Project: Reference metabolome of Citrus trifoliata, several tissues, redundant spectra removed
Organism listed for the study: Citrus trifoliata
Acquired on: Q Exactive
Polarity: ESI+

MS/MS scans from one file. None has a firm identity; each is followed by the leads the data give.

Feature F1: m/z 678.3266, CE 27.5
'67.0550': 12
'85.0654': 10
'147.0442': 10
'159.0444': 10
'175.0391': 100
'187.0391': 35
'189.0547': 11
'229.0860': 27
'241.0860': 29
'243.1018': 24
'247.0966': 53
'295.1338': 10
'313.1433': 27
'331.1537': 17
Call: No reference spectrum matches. Tentative formulas, best first: C38H48NO10+ 0.49. Low-mass fragments fit 85.0654 C5H9O+.

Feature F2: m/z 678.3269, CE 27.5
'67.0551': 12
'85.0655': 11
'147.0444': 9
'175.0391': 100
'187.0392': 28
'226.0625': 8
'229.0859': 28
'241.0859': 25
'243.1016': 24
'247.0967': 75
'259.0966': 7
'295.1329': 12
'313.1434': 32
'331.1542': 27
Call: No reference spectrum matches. Tentative formulas, best first: C38H48NO10+ 0.48.

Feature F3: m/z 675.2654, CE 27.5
'96.0814': 16 <C6H10N+>
'110.0968': 26 <C7H12N+>
'120.0811': 20 <C8H10N+>
'138.0914': 31 <C8H12NO+>
'166.0864': 34 <C9H12NO2+>
'249.1025': 29 <C16H13N2O+>
'277.0974': 19 <C17H13N2O2+>
'454.1399': 39 <C26H20N3O5+>
'472.1505': 100 <C26H22N3O6+>
'492.1764': 54 <C26H26N3O7+ loss of C9H13NO3>
'504.1764': 32 <C27H26N3O7+ loss of C8H13NO3>
'625.2288': 34 <C34H33N4O8+ loss of CH6O2>
'639.2449': 30 <C35H35N4O8+ loss of 2 H2O>
'657.2553': 96 <C35H37N4O9+ loss of H2O>
Call: Ion C35H39N4O10+, likely [M+H]+ of C35H38N4O10; structure open. Likely class: Tetrapyrroles and derivatives. Confidence 0.87.

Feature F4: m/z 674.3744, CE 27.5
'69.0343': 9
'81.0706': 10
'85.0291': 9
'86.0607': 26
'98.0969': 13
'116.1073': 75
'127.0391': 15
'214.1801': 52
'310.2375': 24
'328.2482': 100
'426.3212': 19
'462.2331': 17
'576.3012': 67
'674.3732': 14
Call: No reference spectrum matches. Tentative formulas, best first: C33H56NO13+ 0.68. Under C33H56NO13+: main product ions: 576.3012 C27H46NO12+, 462.2331 C21H36NO10+, 426.3212 C24H44NO5+, 328.2482 C18H34NO4+, 310.2375 C18H32NO3+, 214.1801 C12H24NO2+, 127.0391 C6H7O3+, 85.0291 C4H5O2+, 81.0706 C6H9+, 69.0343 C4H5O+.

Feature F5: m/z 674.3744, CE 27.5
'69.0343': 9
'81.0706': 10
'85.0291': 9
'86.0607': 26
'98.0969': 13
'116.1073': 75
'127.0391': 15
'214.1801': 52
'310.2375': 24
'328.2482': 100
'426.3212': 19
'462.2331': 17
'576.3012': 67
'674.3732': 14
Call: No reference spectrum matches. Tentative formulas, best first: C33H56NO13+ 0.68. Under C33H56NO13+: peaks explained: 576.3012 C27H46NO12+, 462.2331 C21H36NO10+, 426.3212 C24H44NO5+, 328.2482 C18H34NO4+, 310.2375 C18H32NO3+, 214.1801 C12H24NO2+, 127.0391 C6H7O3+, 85.0291 C4H5O2+, 81.0706 C6H9+, 69.0343 C4H5O+.

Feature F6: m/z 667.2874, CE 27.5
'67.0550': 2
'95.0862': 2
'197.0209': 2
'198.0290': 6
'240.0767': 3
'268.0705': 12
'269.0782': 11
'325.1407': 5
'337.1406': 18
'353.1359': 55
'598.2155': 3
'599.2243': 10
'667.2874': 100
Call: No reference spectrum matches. Tentative formulas, best first: C38H44NaO9+ 0.30.

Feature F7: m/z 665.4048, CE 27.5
'67.0551': 19 <C5H7+>
'81.0707': 11 <C6H9+>
'95.0859': 12 <C7H11+>
'147.0441': 16 <C9H7O2+>
'159.0444': 11 <C10H7O2+>
'175.0392': 100 <C10H7O3+>
'177.0544': 12 <C10H9O3+>
'187.0391': 36 <C11H7O3+>
'189.0549': 12 <C11H9O3+>
'229.0863': 25 <C14H13O3+>
'241.0862': 23 <C15H13O3+>
'243.1016': 24 <C15H15O3+>
'247.0964': 25 <C14H15O4+>
'313.1441': 24 <C19H21O4+>
Call: Best ion formula, uncertain: C40H57O8+. Confidence 0.63.

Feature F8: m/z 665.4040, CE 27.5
'55.0551': 16 <C4H7+>
'67.0551': 23 <C5H7+>
'69.0707': 22 <C5H9+>
'81.0706': 22 <C6H9+>
'95.0860': 20 <C7H11+>
'175.0391': 100 <C10H7O3+>
'187.0391': 41 <C11H7O3+>
'229.0860': 33 <C14H13O3+>
'231.1019': 16 <C14H15O3+>
'241.0862': 36 <C15H13O3+>
'243.1021': 32 <C15H15O3+>
'245.0806': 17 <C14H13O4+>
'247.0967': 52 <C14H15O4+>
'313.1435': 52 <C19H21O4+>
Call: Best ion formula, uncertain: C40H57O8+. Confidence 0.63.

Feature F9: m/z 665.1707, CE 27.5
'85.0290': 3
'153.0182': 4 <C7H5O4+>
'271.0599': 100 <C15H11O5+>
Call: Tentatively Apigenin 7-(6''-malonylneohesperidoside), CC1OC(OC2C(Oc3cc(O)c4c(=O)cc(-c5ccc(O)cc5)oc4c3)OC(COC(=O)CC(=O)O)C(O)C2O)C(O)C(O)C1O or a related isomer (C30H32O17, [M+H]+). Likely class: Flavonoids. Confidence 0.52.
Ranked candidates for C30H32O17 [M+H]+: Apigenin 7-(6''-malonylneohesperidoside), CC1OC(OC2C(Oc3cc(O)c4c(=O)cc(-c5ccc(O)cc5)oc4c3)OC(COC(=O)CC(=O)O)C(O)C2O)C(O)C(O)C1O: 0.29; none of these: 0.71

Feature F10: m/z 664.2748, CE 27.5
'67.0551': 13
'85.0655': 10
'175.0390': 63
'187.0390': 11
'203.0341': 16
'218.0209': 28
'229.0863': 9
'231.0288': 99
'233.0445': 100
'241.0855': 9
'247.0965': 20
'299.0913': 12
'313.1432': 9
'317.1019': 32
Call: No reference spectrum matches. Tentative formulas, best first: C36H42NO11+ 0.56. Under C36H42NO11+: peaks explained: 317.1019 C17H17O6+, 313.1432 C19H21O4+, 299.0913 C17H15O5+, 247.0965 C14H15O4+, 241.0855 C15H13O3+, 233.0445 C12H9O5+, 231.0288 C12H7O5+, 229.0863 C14H13O3+, 203.0341 C11H7O4+, 187.0390 C11H7O3+, 175.0390 C10H7O3+, 85.0655 C5H9O+, 67.0551 C5H7+.

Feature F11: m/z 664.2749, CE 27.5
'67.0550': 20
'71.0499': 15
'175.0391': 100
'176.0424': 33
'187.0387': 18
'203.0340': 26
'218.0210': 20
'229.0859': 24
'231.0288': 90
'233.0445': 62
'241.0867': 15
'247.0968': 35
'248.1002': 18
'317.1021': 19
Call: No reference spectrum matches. Tentative formulas, best first: C36H42NO11+ 0.42.

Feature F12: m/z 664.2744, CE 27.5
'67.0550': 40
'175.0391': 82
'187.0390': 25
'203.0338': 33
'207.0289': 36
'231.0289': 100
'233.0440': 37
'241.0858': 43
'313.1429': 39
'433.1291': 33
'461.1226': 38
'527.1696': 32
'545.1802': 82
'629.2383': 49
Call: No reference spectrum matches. Formula: undetermined. Losses from the precursor: H2O + NH3 to 629.2383.

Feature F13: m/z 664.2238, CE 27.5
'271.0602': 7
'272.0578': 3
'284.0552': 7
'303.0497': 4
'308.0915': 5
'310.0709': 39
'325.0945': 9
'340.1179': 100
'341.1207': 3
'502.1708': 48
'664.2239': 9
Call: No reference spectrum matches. Formula: undetermined. Losses from the precursor: C6H10O5 to 502.1708, C12H20O10 to 340.1179.

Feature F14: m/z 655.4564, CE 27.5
'81.0705': 77 <C6H9+>
'83.0497': 76 <C5H7O+>
'95.0861': 95 <C7H11+>
'105.0703': 81 <C8H9+>
'107.0859': 95 <C8H11+>
'109.1015': 85 <C8H13+>
'119.0857': 100 <C9H11+>
'121.1014': 100 <C9H13+>
'133.1012': 80 <C10H13+>
'145.1012': 67 <C11H13+>
'147.1169': 65 <C11H15+>
'201.1637': 71 <C15H21+>
'451.3202': 72 <C30H43O3+>
'469.3320': 78 <C30H45O4+ loss of C10H18O3>
Call: Ion C40H63O7+, likely [M+H]+ of C40H62O7; structure open. Confidence 0.82.

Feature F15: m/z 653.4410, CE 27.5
'79.0549': 57 <C6H7+>
'81.0706': 58 <C6H9+>
'93.0704': 80 <C7H9+>
'95.0860': 77 <C7H11+>
'105.0703': 61 <C8H9+>
'107.0859': 100 <C8H11+>
'109.1015': 63 <C8H13+>
'119.0858': 77 <C9H11+>
'121.1014': 96 <C9H13+>
'133.1013': 72 <C10H13+>
'145.1013': 54 <C11H13+>
'201.1638': 65 <C15H21+>
'451.3208': 65 <C30H43O3+>
'469.3311': 63 <C30H45O4+ loss of C10H16O3>
Call: Best ion formula, uncertain: C40H61O7+. Confidence 0.78.

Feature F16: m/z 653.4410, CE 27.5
'81.0706': 59 <C6H9+>
'93.0704': 79 <C7H9+>
'95.0861': 71 <C7H11+>
'105.0703': 57 <C8H9+>
'107.0860': 93 <C8H11+>
'109.1016': 59 <C8H13+>
'119.0858': 79 <C9H11+>
'121.1015': 100 <C9H13+>
'133.1013': 62 <C10H13+>
'145.1013': 53 <C11H13+>
'159.1171': 52 <C12H15+>
'201.1636': 55 <C15H21+>
'451.3203': 57 <C30H43O3+>
'469.3317': 61 <C30H45O4+ loss of C10H16O3>
Call: Best ion formula, uncertain: C40H61O7+. Confidence 0.78.

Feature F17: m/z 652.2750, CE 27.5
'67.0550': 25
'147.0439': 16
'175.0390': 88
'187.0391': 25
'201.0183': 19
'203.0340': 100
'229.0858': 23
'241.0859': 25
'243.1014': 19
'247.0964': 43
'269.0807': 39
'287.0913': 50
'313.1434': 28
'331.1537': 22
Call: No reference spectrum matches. Tentative formulas, best first: C35H42NO11+ 0.47.

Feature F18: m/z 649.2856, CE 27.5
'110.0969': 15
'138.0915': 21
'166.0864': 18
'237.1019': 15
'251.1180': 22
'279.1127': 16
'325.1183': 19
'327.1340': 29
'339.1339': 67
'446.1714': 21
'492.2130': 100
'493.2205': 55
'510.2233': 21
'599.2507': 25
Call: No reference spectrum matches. Formula: undetermined. Low-mass fragments fit 166.0864 C9H12NO2+, 138.0915 C8H12NO+, 110.0969 C7H12N+.

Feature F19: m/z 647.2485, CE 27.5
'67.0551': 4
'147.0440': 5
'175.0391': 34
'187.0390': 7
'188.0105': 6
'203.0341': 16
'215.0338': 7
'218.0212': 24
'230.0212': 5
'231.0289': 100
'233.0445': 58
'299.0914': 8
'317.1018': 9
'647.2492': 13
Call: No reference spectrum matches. Tentative formulas, best first: C36H39O11+ 0.82. If right, neutral C36H38O11, [M+H]+. Under C36H39O11+: fragments: 317.1018 C17H17O6+, 299.0914 C17H15O5+, 233.0445 C12H9O5+, 231.0289 C12H7O5+, 215.0338 C12H7O4+, 203.0341 C11H7O4+, 187.0390 C11H7O3+, 175.0391 C10H7O3+, 147.0440 C9H7O2+, 67.0551 C5H7+.

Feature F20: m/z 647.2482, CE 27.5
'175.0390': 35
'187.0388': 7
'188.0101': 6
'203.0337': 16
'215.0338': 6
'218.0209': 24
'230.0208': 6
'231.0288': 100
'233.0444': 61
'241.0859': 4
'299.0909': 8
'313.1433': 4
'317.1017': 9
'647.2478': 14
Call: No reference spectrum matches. Tentative formulas, best first: C36H39O11+ 0.80. If right, neutral C36H38O11, [M+H]+. Under C36H39O11+: fragments: 317.1017 C17H17O6+, 313.1433 C19H21O4+, 299.0909 C17H15O5+, 241.0859 C15H13O3+, 233.0444 C12H9O5+, 231.0288 C12H7O5+, 215.0338 C12H7O4+, 203.0337 C11H7O4+, 187.0388 C11H7O3+, 175.0390 C10H7O3+.

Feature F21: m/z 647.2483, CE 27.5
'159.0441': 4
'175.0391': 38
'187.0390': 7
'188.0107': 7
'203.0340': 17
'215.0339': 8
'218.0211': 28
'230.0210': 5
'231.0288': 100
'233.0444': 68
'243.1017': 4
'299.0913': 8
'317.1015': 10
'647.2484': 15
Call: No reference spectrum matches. Tentative formulas, best first: C36H39O11+ 0.81. If right, neutral C36H38O11, [M+H]+. Under C36H39O11+: peaks explained: 317.1015 C17H17O6+, 299.0913 C17H15O5+, 243.1017 C15H15O3+, 233.0444 C12H9O5+, 231.0288 C12H7O5+, 215.0339 C12H7O4+, 203.0340 C11H7O4+, 187.0390 C11H7O3+, 175.0391 C10H7O3+, 159.0441 C10H7O2+.

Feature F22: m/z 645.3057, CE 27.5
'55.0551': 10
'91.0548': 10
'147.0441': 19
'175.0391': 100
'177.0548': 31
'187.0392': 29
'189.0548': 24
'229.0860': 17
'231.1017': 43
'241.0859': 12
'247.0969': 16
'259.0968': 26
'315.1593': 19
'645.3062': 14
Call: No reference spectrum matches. Tentative formulas, best first: C38H45O9+ 0.58. If right, neutral C38H44O9, [M+H]+. Under C38H45O9+: main product ions: 315.1593 C19H23O4+, 259.0968 C15H15O4+, 247.0969 C14H15O4+, 241.0859 C15H13O3+, 231.1017 C14H15O3+, 229.0860 C14H13O3+, 189.0548 C11H9O3+, 187.0392 C11H7O3+, 177.0548 C10H9O3+, 175.0391 C10H7O3+, 147.0441 C9H7O2+, 91.0548 C7H7+, 55.0551 C4H7+.

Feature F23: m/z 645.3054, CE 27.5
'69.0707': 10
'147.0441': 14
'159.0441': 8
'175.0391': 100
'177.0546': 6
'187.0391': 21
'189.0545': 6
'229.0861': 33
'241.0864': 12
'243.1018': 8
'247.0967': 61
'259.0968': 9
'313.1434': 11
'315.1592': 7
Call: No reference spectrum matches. Tentative formulas, best first: C38H45O9+ 0.61. If right, neutral C38H44O9, [M+H]+. Under C38H45O9+: fragment formulas: 315.1592 C19H23O4+, 313.1434 C19H21O4+, 259.0968 C15H15O4+, 247.0967 C14H15O4+, 243.1018 C15H15O3+, 241.0864 C15H13O3+, 229.0861 C14H13O3+, 189.0545 C11H9O3+, 187.0391 C11H7O3+, 177.0546 C10H9O3+, 175.0391 C10H7O3+, 159.0441 C10H7O2+, 147.0441 C9H7O2+, 69.0707 C5H9+.

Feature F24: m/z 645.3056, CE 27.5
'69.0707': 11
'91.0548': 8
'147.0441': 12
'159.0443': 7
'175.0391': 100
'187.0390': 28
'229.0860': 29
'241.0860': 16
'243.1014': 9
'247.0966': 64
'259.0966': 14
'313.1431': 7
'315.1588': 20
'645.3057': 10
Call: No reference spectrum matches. Tentative formulas, best first: C38H45O9+ 0.69. If right, neutral C38H44O9, [M+H]+. Under C38H45O9+: fragments: 315.1588 C19H23O4+, 313.1431 C19H21O4+, 259.0966 C15H15O4+, 247.0966 C14H15O4+, 243.1014 C15H15O3+, 241.0860 C15H13O3+, 229.0860 C14H13O3+, 187.0390 C11H7O3+, 175.0391 C10H7O3+, 159.0443 C10H7O2+, 147.0441 C9H7O2+, 91.0548 C7H7+, 69.0707 C5H9+.

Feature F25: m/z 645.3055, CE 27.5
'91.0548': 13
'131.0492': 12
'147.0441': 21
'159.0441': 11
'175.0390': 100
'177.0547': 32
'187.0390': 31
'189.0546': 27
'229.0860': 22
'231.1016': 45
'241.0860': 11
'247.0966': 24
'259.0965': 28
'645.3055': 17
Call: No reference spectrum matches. Tentative formulas, best first: C38H45O9+ 0.61. If right, neutral C38H44O9, [M+H]+. Under C38H45O9+: peaks explained: 259.0965 C15H15O4+, 247.0966 C14H15O4+, 241.0860 C15H13O3+, 231.1016 C14H15O3+, 229.0860 C14H13O3+, 189.0546 C11H9O3+, 187.0390 C11H7O3+, 177.0547 C10H9O3+, 175.0390 C10H7O3+, 159.0441 C10H7O2+, 147.0441 C9H7O2+, 131.0492 C9H7O+, 91.0548 C7H7+.

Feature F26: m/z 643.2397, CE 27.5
'425.1630': 13 <C27H23NO4+•>
'426.1691': 9
'439.1360': 17
'441.1931': 36 <C26H25N4O3+>
'453.1534': 21 <C23H23N3O7+•>
'467.1715': 27
'468.1788': 14
'469.1886': 11 <C27H25N4O4+ loss of C7H10O5>
'481.1480': 15 <C24H23N3O8+•>
'496.1723': 11 <C25H26N3O8+ loss of C9H9NO>
'555.2241': 32 <C31H31N4O6+ loss of C3H4O3>
'583.2190': 100 <C32H31N4O7+ loss of C2H4O2>
'615.2453': 14 <C33H35N4O8+ loss of CO>
'643.2394': 61 <C34H35N4O9+ precursor>
Call: Ion C34H35N4O9+, likely [M+H]+ of C34H34N4O9; structure open. Confidence 0.80.

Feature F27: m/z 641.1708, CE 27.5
'85.0290': 6 <C4H5O2+>
'153.0182': 5 <C7H5O4+>
'274.0471': 4
'302.0420': 11 <C15H10O7+•>
'317.0655': 100 <C16H13O7+>
'479.1179': 7 <C22H23O12+ loss of C6H10O5>
Call: Ion C28H33O17+, likely [M+H]+ of C28H32O17; structure open. Likely class: Flavonoids. Confidence 0.99.
Ranked candidates for C28H32O17 [M+H]+: Isorhamnetin 3-gentiobioside, COc1cc(-c2oc3cc(O)cc(O)c3c(=O)c2OC2OC(COC3OC(CO)C(O)C(O)C3O)C(O)C(O)C2O)ccc1O: 0.30; Isorhamnetin 3-sophoroside, COc1cc(-c2oc3cc(O)cc(O)c3c(=O)c2OC2OC(CO)C(O)C(O)C2OC2OC(CO)C(O)C(O)C2O)ccc1O: 0.09; RH-Mpap, COc1cc(O)c2c(=O)c(OC3OC(CO)C(O)C(O)C3OC3OC(CO)C(O)C(O)C3O)c(-c3ccc(O)c(O)c3)oc2c1: 0.03; none of these: 0.58

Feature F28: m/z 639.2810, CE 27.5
'421.2046': 7 <C29H27NO2+•>
'449.1966': 10
'450.2044': 3
'463.2166': 5 <C34H27N2+ loss of C2H12N2O7>
'464.2224': 5 <C31H30NO3+ loss of C5H9N3O4>
'477.1898': 5 <C26H27N3O6+•>
'535.2368': 3 <C34H33NO5+•>
'551.2689': 3 <C35H37NO5+•>
'564.2374': 4
'579.2607': 7 <C34H35N4O5+ loss of C2H4O2>
'595.2570': 3 <C34H35N4O6+ loss of C2H4O>
'621.2723': 5 <C36H37N4O6+ loss of H2O>
'624.2568': 6 <C35H36N4O7+•>
'639.2810': 100 <C36H39N4O7+ precursor>
Call: Ion C36H39N4O7+, likely [M+H]+ of C36H38N4O7; structure open. Likely class: Tetrapyrroles and derivatives. Confidence 0.81.

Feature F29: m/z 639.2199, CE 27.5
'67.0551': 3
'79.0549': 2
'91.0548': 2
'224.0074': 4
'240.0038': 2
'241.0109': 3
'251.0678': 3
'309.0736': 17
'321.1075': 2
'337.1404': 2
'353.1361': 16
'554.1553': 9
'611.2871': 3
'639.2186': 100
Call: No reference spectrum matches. Formula: undetermined. Low-mass fragments fit 91.0548 C7H7+.
